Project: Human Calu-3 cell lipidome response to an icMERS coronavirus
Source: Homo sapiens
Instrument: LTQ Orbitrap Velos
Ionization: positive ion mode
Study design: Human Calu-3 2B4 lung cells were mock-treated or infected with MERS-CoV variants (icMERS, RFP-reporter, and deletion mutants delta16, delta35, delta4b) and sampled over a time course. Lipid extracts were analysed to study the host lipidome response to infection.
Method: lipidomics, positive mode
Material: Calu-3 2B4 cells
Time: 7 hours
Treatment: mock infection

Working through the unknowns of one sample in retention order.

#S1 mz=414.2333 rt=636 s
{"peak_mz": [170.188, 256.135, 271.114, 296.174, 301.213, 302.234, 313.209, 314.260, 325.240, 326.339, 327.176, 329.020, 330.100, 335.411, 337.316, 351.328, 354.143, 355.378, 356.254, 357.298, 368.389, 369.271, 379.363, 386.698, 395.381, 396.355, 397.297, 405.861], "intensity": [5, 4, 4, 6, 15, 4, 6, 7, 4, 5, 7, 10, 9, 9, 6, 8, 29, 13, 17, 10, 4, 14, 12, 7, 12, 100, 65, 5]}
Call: Composition C21H33N3NaO4+; not identified further. Another ion of the same compound would help confirm this.

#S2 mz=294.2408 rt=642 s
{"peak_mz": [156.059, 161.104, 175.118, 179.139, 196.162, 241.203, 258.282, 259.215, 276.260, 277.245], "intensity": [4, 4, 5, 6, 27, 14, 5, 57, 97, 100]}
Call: Composition C18H32NO2+; not identified further. A better scan would help confirm this. Some main peaks are unassigned, so the spectrum may be mixed.

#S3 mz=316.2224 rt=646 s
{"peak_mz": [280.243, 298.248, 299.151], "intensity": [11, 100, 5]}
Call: Composition C18H31NNaO2+; not identified further. Another ion of the same compound would help confirm this. Some main peaks are unassigned, so the spectrum may be mixed.
